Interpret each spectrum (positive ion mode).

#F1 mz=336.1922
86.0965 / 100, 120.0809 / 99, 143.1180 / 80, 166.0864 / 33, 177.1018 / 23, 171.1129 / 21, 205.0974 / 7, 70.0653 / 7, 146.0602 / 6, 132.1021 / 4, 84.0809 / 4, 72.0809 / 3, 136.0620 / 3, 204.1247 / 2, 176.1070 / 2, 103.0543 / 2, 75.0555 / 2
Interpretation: Tentatively Gly-Leu-Phe, CC(C)CC(NC(=O)CN)C(=O)NC(Cc1ccccc1)C(=O)O or a related isomer (C17H25N3O4, [M+H]+). Confidence 0.52. RT = 2.4 min.
Chance of each structure for C17H25N3O4 [M+H]+: Gly-Leu-Phe, CC(C)CC(NC(=O)CN)C(=O)NC(Cc1ccccc1)C(=O)O: 29%; Gly-Phe-Leu, CC(C)CC(NC(=O)C(Cc1ccccc1)NC(=O)CN)C(=O)O: 5%; Gly-Phe-Ile, CCC(C)C(NC(=O)C(Cc1ccccc1)NC(=O)CN)C(=O)O: 5%; Gly-Ile-Phe, CCC(C)C(NC(=O)CN)C(=O)NC(Cc1ccccc1)C(=O)O: 5%; other: 56%
Annotated peaks: 205.0974 C11H13N2O2+; 177.1018 C10H13N2O+; 171.1129 C8H15N2O2+; 166.0864 C9H12NO2+; 146.0602 C9H8NO+; 143.1180 C7H15N2O+; 120.0809 C8H10N+; 86.0965 C5H12N+; 70.0653 C4H8N+

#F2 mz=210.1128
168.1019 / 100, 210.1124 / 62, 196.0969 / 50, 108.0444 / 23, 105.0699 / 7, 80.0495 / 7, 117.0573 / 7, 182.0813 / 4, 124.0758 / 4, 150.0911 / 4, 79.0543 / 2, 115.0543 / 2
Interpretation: [M+H]+ of C11H15NO3; best candidate, uncertain: methyl 5-[(3S)-3-hydroxybutyl]pyridine-2-carboxylate, COC(=O)c1ccc(CCC(C)O)cn1. Class: Pyridines and derivatives. Confidence 0.50. RT = 2.4 min.
Chance of each structure for C11H15NO3 [M+H]+: methyl 5-[(3S)-3-hydroxybutyl]pyridine-2-carboxylate, COC(=O)c1ccc(CCC(C)O)cn1: 50%; other: 50%
Annotated peaks: 210.1124 C11H16NO3+ precursor; 196.0969 C10H14NO3+ (loss of CH2); 182.0813 C9H12NO3+ (loss of C2H4); 168.1019 C9H14NO2+ (loss of C2H2O); 124.0758 C7H10NO+ (loss of C4H6O2); 108.0444 C6H6NO+; 105.0699 C8H9+; 80.0495 C5H6N+

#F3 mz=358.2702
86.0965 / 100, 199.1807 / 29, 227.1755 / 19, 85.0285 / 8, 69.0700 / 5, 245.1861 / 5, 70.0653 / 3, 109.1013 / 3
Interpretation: Likely formula C18H35N3O4 ([M+H]+, ion C18H36N3O4+). Confidence 0.98. RT = 2.4 min.
Chance of each structure for C18H35N3O4 [M+H]+: Leu-leu-leu, CC(C)CC(N)C(=O)NC(CC(C)C)C(=O)NC(CC(C)C)C(=O)O: 15%; Ile-Ile-Ile, CCC(C)C(N)C(=O)NC(C(=O)NC(C(=O)O)C(C)CC)C(C)CC: 4%; other: 81%
Annotated peaks: 245.1861 C12H25N2O3+; 227.1755 C12H23N2O2+; 199.1807 C11H23N2O+; 86.0965 C5H12N+; 85.0285 C4H5O2+; 69.0700 C5H9+

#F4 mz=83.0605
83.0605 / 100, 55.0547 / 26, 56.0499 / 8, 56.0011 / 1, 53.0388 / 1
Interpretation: Likely formula C4H6N2 ([M+H]+, ion C4H7N2+). RT = 2.4 min

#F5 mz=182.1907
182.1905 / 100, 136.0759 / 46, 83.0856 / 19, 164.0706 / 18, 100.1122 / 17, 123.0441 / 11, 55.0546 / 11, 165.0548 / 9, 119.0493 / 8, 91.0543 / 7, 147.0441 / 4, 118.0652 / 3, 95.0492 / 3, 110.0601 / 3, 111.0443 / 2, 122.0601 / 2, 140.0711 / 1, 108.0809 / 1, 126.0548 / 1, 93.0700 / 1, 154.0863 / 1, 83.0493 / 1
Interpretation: C12H23N, seen as [M+H]+; assigned to Dicyclohexylamine, C1CCC(NC2CCCCC2)CC1. RT = 2.4 min

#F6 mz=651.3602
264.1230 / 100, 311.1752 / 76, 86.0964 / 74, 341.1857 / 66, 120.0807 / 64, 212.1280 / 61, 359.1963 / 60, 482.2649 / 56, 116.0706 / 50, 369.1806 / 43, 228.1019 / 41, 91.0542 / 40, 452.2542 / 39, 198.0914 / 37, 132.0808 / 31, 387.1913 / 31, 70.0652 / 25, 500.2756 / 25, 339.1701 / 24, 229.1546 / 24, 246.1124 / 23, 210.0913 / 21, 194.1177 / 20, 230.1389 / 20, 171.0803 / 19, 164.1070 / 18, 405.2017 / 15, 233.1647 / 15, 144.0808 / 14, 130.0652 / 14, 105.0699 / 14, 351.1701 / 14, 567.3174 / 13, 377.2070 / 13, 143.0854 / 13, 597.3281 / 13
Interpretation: Best ion formula, uncertain: C32H51N4O10+. Confidence 0.64. RT = 2.4 min.
Annotated peaks: 597.3281 C32H45N4O7+ (loss of 3 H2O); 500.2756 C27H38N3O6+; 482.2649 C29H38O6+•; 405.2017 C21H29N2O6+; 387.1913 C21H27N2O5+; 377.2070 C20H29N2O5+; 369.1806 C21H25N2O4+; 359.1963 C20H27N2O4+; 351.1701 C21H23N2O3+; 341.1857 C20H25N2O3+; 339.1701 C20H23N2O3+; 311.1752 C19H23N2O2+; 264.1230 C14H18NO4+; 246.1124 C14H16NO3+; 233.1647 C14H21N2O+; 230.1389 C11H20NO4+; 229.1546 C11H21N2O3+; 228.1019 C14H14NO2+; 212.1280 C11H18NO3+; 210.0913 C14H12NO+; 198.0914 C13H12NO+; 194.1177 C11H16NO2+; 171.0803 C12H11O+; 164.1070 C10H14NO+; 144.0808 C10H10N+; 143.0854 C11H11+; 132.0808 C9H10N+; 130.0652 C9H8N+; 120.0807 C8H10N+; 116.0706 C5H10NO2+; 105.0699 C8H9+; 91.0542 C7H7+; 86.0964 C5H12N+; 70.0652 C4H8N+

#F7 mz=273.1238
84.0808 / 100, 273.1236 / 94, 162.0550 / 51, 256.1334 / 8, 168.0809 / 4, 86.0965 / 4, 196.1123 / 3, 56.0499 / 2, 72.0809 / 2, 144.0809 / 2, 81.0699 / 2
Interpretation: Best ion formula, uncertain: C15H17N2O3+. Confidence 0.64. RT = 2.4 min.
Chance of each structure for C15H16N2O3 [M+H]+: N-(2-oxochromen-6-yl)piperidine-2-carboxamide, O=C(Nc1ccc2oc(=O)ccc2c1)C1CCCCN1: 7%; 1-oxo-2-[(3S)-2-oxoazepan-3-yl]-3H-isoindole-4-carbaldehyde, O=Cc1cccc2c1CN(C1CCCCNC1=O)C2=O: 4%; 4-methyl-2-[(3S)-2-oxoazepan-3-yl]isoindole-1,3-dione, Cc1cccc2c1C(=O)N(C1CCCCNC1=O)C2=O: 3%; other: 86%
Annotated peaks: 273.1236 C15H17N2O3+ precursor; 168.0809 C12H10N+; 162.0550 C9H8NO2+; 84.0808 C5H10N+

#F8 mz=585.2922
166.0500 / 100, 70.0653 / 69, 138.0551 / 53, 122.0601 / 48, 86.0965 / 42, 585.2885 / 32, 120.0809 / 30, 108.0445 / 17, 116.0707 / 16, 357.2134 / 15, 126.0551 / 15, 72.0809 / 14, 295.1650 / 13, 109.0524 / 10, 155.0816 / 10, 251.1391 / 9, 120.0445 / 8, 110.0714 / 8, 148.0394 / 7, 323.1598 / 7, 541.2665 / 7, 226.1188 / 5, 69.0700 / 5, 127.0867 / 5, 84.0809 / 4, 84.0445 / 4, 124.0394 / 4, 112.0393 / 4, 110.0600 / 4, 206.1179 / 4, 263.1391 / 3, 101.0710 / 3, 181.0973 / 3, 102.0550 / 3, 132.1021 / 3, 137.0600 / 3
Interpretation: Low-mass fragments fit 155.0816 C7H11N2O2+, 138.0551 C7H8NO2+, 126.0551 C6H8NO2+, 122.0601 C7H8NO+, 120.0809 C8H10N+, 116.0707 C5H10NO2+, 110.0714 C5H8N3+, 108.0445 C6H6NO+, 86.0965 C5H12N+, 72.0809 C4H10N+, 70.0653 C4H8N+. Ranked ion formulas (unconfirmed): C30H41N4O8+ (score 0.10, explains 100%). RT = 2.4 min

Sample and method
Source: Mus musculus
Acquired on: Q Exactive
Sample metadata: method: reverse phase C8, positive ESI, Q Exactive Plus, ddMS2; time: 12 days post infection; treatment: Trypanosoma cruzi infection; material: colon contents
Study: Mice GIMap Large-Intestine Positive
